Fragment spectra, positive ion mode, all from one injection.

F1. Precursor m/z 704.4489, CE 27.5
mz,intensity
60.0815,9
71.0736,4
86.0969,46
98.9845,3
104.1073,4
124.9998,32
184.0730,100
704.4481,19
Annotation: A weak lead: PC 28:3;O2, C36H66NO10P, [M+H]+. (p = 0.66).
Peak formulas, by exact mass: 60.0815 C3H10N+ | 86.0969 C5H12N+ | 124.9998 C2H6O4P+ | 184.0730 C5H15NO4P+ | 704.4481 precursor

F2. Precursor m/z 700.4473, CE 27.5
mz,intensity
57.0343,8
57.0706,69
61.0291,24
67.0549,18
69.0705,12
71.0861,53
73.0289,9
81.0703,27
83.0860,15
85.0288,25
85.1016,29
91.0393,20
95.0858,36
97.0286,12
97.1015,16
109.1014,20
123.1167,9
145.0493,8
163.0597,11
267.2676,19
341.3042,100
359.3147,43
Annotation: Ion formula probably C33H66NO14+.
Peak formulas, by exact mass: 57.0343 C3H5O+ | 57.0706 C4H9+ | 61.0291 C2H5O2+ | 67.0549 C5H7+ | 69.0705 C5H9+ | 71.0861 C5H11+ | 73.0289 C3H5O2+ | 81.0703 C6H9+ | 83.0860 C6H11+ | 85.0288 C4H5O2+ | 85.1016 C6H13+ | 91.0393 C3H7O3+ | 95.0858 C7H11+ | 97.0286 C5H5O2+ | 97.1015 C7H13+ | 109.1014 C8H13+ | 123.1167 C9H15+ | 145.0493 C6H9O4+ | 163.0597 C6H11O5+ | 267.2676 C18H35O+ | 341.3042 C21H41O3+ | 359.3147 C21H43O4+

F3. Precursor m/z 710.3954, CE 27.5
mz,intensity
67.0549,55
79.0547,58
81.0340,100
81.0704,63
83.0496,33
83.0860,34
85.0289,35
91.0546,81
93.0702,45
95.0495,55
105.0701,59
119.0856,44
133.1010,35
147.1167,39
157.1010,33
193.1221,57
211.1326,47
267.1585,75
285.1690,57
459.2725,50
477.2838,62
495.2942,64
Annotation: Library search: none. No confident formula. Low-mass fragments fit 157.1010 C12H13+, 147.1167 C11H15+, 133.1010 C10H13+, 119.0856 C9H11+, 105.0701 C8H9+, 95.0495 C6H7O+, 93.0702 C7H9+, 91.0546 C7H7+, 85.0289 C4H5O2+, 83.0860 C6H11+, 83.0496 C5H7O+, 81.0704 C6H9+, 81.0340 C5H5O+, 79.0547 C6H7+, 67.0549 C5H7+. Often a marker: 91.0546 (benzyl or tropylium); isomers are possible.

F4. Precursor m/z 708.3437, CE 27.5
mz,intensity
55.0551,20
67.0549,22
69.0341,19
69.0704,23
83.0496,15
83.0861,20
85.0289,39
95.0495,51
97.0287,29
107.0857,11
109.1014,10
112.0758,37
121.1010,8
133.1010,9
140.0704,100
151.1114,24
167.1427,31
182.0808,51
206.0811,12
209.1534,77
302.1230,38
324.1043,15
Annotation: Ion formula probably C32H54NO16+. (p = 0.59).
Peak formulas, by exact mass: 55.0551 C4H7+ | 67.0549 C5H7+ | 69.0341 C4H5O+ | 69.0704 C5H9+ | 83.0496 C5H7O+ | 83.0861 C6H11+ | 85.0289 C4H5O2+ | 95.0495 C6H7O+ | 97.0287 C5H5O2+ | 107.0857 C8H11+ | 109.1014 C8H13+ | 112.0758 C6H10NO+ | 121.1010 C9H13+ | 133.1010 C10H13+ | 140.0704 C7H10NO2+ | 151.1114 C10H15O+ | 167.1427 C11H19O+ | 182.0808 C9H12NO3+ | 206.0811 C11H12NO3+ | 209.1534 C13H21O2+ | 302.1230 C13H20NO7+

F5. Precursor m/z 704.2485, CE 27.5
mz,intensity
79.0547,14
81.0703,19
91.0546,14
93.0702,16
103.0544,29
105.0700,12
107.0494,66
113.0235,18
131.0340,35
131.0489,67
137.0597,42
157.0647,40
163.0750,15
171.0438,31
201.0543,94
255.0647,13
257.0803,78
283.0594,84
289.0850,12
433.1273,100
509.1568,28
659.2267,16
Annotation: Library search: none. Tentative formulas, best first: C41H38NO10+ (score 0.18, explains 96%). Losses from the precursor: CH3NO to 659.2267. Low-mass fragments fit 113.0235 C5H5O3+, 107.0494 C7H7O+, 105.0700 C8H9+, 103.0544 C8H7+, 93.0702 C7H9+, 91.0546 C7H7+, 81.0703 C6H9+, 79.0547 C6H7+.

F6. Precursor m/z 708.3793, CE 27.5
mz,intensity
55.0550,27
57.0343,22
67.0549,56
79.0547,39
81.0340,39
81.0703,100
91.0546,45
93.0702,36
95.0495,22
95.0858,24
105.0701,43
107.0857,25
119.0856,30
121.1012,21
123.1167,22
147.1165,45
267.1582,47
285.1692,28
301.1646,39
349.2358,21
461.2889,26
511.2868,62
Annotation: Ion C33H58NO15+, likely [M+NH4]+ of C33H54O15; structure open. (p = 0.88).
Peak formulas, by exact mass: 55.0550 C4H7+ | 57.0343 C3H5O+ | 67.0549 C5H7+ | 79.0547 C6H7+ | 81.0340 C5H5O+ | 81.0703 C6H9+ | 91.0546 C7H7+ | 93.0702 C7H9+ | 95.0495 C6H7O+ | 95.0858 C7H11+ | 105.0701 C8H9+ | 107.0857 C8H11+ | 119.0856 C9H11+ | 121.1012 C9H13+ | 123.1167 C9H15+ | 147.1165 C11H15+ | 267.1582 C15H23O4+ | 285.1692 C15H25O5+ | 301.1646 C15H25O6+

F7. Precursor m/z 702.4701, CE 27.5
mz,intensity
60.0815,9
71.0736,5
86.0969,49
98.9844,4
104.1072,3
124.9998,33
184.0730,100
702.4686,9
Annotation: Ion formula probably C37H69NO9P+.
Peak formulas, by exact mass: 60.0815 C3H10N+ | 86.0969 C5H12N+ | 124.9998 C2H6O4P+ | 184.0730 C5H15NO4P+ | 702.4686 precursor

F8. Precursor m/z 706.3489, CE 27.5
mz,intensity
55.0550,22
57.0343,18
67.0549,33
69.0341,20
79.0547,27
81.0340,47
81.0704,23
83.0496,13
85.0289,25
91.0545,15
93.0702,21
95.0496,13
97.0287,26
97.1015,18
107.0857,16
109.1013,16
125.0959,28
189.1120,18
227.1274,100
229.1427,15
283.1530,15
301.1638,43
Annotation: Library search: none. Tentative formulas, best first: C29H56NO18+ (score 0.64, explains 100%). If C29H56NO18+: fragments: 301.1638 C15H25O6+, 283.1530 C15H23O5+, 229.1427 C12H21O4+, 227.1274 C12H19O4+, 189.1120 C9H17O4+, 125.0959 C8H13O+, 109.1013 C8H13+, 107.0857 C8H11+, 97.1015 C7H13+, 97.0287 C5H5O2+, 95.0496 C6H7O+, 93.0702 C7H9+, 91.0545 C7H7+, 85.0289 C4H5O2+, 83.0496 C5H7O+, 81.0704 C6H9+, 81.0340 C5H5O+, 79.0547 C6H7+, 69.0341 C4H5O+, 67.0549 C5H7+, 57.0343 C3H5O+, 55.0550 C4H7+.

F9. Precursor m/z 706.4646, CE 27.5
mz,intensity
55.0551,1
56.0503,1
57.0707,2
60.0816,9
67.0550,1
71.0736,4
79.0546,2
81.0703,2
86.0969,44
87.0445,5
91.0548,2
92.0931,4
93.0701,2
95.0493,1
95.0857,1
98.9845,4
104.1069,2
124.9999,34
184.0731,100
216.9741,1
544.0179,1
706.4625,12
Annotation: The ion is C36H69NO10P+. Likely class: Glycerophospholipids. (p = 0.98).
Peak formulas, by exact mass: 60.0816 C3H10N+ | 86.0969 C5H12N+ | 87.0445 C4H7O2+ | 98.9845 H4O4P+ | 124.9999 C2H6O4P+ | 184.0731 C5H15NO4P+ | 706.4625 precursor

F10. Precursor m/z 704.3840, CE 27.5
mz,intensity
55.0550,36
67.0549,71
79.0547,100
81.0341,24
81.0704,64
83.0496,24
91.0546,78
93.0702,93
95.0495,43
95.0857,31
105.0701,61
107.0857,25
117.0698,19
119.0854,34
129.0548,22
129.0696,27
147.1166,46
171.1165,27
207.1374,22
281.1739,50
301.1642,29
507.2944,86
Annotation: Ion C34H58NO14+, likely [M+NH4]+ of C34H54O14; structure open. (p = 0.84).
Peak formulas, by exact mass: 55.0550 C4H7+ | 67.0549 C5H7+ | 79.0547 C6H7+ | 81.0341 C5H5O+ | 81.0704 C6H9+ | 83.0496 C5H7O+ | 91.0546 C7H7+ | 93.0702 C7H9+ | 95.0495 C6H7O+ | 95.0857 C7H11+ | 105.0701 C8H9+ | 107.0857 C8H11+ | 117.0698 C9H9+ | 119.0854 C9H11+ | 129.0548 C6H9O3+ | 129.0696 C10H9+ | 147.1166 C11H15+ | 171.1165 C13H15+ | 207.1374 C13H19O2+ | 281.1739 C16H25O4+ | 301.1642 C15H25O6+ | 507.2944 C28H43O8+

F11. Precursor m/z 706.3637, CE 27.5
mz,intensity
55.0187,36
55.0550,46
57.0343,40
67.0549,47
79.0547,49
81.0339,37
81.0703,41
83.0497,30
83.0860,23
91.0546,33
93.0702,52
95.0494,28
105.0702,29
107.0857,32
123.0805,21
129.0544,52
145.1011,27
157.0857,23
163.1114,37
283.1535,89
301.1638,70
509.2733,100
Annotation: A weak lead: MGDG 24:5;O5, C33H52O15, [M+NH4]+. (p = 0.51).
Peak formulas, by exact mass: 55.0187 C3H3O+ | 55.0550 C4H7+ | 57.0343 C3H5O+ | 67.0549 C5H7+ | 79.0547 C6H7+ | 81.0339 C5H5O+ | 81.0703 C6H9+ | 83.0497 C5H7O+ | 83.0860 C6H11+ | 91.0546 C7H7+ | 93.0702 C7H9+ | 95.0494 C6H7O+ | 105.0702 C8H9+ | 107.0857 C8H11+ | 123.0805 C8H11O+ | 129.0544 C6H9O3+ | 145.1011 C11H13+ | 157.0857 C8H13O3+ | 163.1114 C11H15O+ | 283.1535 C15H23O5+ | 301.1638 C15H25O6+ | 509.2733 C27H41O9+

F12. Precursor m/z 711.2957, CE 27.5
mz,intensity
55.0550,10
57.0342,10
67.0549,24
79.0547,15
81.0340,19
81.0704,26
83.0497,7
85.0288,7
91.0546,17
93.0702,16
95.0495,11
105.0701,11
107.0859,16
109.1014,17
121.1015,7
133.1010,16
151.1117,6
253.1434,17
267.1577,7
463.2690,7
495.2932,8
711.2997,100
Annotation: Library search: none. Tentative formulas, best first: C45H43O8+ (score 0.36, explains 92%); C36H48NaO13+ (score 0.14, explains 100%). Low-mass fragments fit 151.1117 C10H15O+, 133.1010 C10H13+, 121.1015 C9H13+, 109.1014 C8H13+, 107.0859 C8H11+, 105.0701 C8H9+, 95.0495 C6H7O+, 93.0702 C7H9+, 91.0546 C7H7+, 85.0288 C4H5O2+, 83.0497 C5H7O+, 81.0704 C6H9+, 81.0340 C5H5O+, 79.0547 C6H7+, 67.0549 C5H7+, 57.0342 C3H5O+, 55.0550 C4H7+. Often a marker: 91.0546 (benzyl or tropylium); isomers are possible.

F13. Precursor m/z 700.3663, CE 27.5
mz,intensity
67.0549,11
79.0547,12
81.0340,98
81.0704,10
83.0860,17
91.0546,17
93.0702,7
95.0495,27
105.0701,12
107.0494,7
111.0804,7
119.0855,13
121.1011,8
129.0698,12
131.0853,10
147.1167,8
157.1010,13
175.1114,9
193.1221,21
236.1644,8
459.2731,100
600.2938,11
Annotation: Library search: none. Tentative formulas, best first: C31H59NO14P+ (score 0.26, explains 100%). Low-mass fragments fit 157.1010 C12H13+, 147.1167 C11H15+, 131.0853 C10H11+, 129.0698 C10H9+, 121.1011 C9H13+, 119.0855 C9H11+, 111.0804 C7H11O+, 107.0494 C7H7O+, 105.0701 C8H9+, 95.0495 C6H7O+, 93.0702 C7H9+, 91.0546 C7H7+, 83.0860 C6H11+, 81.0704 C6H9+, 81.0340 C5H5O+, 79.0547 C6H7+, 67.0549 C5H7+. Often a marker: 91.0546 (benzyl or tropylium); isomers are possible.

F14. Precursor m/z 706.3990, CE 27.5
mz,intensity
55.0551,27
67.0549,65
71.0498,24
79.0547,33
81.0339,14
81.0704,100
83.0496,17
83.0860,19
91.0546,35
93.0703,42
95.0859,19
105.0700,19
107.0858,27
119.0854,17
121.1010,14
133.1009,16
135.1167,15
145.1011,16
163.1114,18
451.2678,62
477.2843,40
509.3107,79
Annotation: A weak lead: MGDG 25:4;O4, C34H56O14, [M+NH4]+. (p = 0.75).
Peak formulas, by exact mass: 55.0551 C4H7+ | 67.0549 C5H7+ | 71.0498 C4H7O+ | 79.0547 C6H7+ | 81.0339 C5H5O+ | 81.0704 C6H9+ | 83.0496 C5H7O+ | 83.0860 C6H11+ | 91.0546 C7H7+ | 93.0703 C7H9+ | 95.0859 C7H11+ | 105.0700 C8H9+ | 107.0858 C8H11+ | 119.0854 C9H11+ | 121.1010 C9H13+ | 133.1009 C10H13+ | 135.1167 C10H15+ | 145.1011 C11H13+ | 163.1114 C11H15O+ | 451.2678 C25H39O7+ | 509.3107 C28H45O8+

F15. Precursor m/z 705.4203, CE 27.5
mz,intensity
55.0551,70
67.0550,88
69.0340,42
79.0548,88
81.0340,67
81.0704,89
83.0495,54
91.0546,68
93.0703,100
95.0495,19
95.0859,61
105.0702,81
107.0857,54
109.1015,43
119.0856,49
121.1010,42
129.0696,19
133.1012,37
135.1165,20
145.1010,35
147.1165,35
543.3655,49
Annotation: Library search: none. Tentative formulas, best first: C39H61O11+ (score 0.78, explains 90%). The first would be C39H60O11 as [M+H]+. If C39H61O11+: peaks explained: 147.1165 C11H15+, 145.1010 C11H13+, 135.1165 C10H15+, 133.1012 C10H13+, 129.0696 C10H9+, 121.1010 C9H13+, 119.0856 C9H11+, 109.1015 C8H13+, 107.0857 C8H11+, 105.0702 C8H9+, 95.0859 C7H11+, 95.0495 C6H7O+, 93.0703 C7H9+, 91.0546 C7H7+, 83.0495 C5H7O+, 81.0704 C6H9+, 81.0340 C5H5O+, 79.0548 C6H7+, 69.0340 C4H5O+, 67.0550 C5H7+, 55.0551 C4H7+.

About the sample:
Organism listed for the study: Cercis glabra
Acquired on: Q Exactive
Project: Reference metabolome of Cercis glabra, several tissues, redundant spectra removed
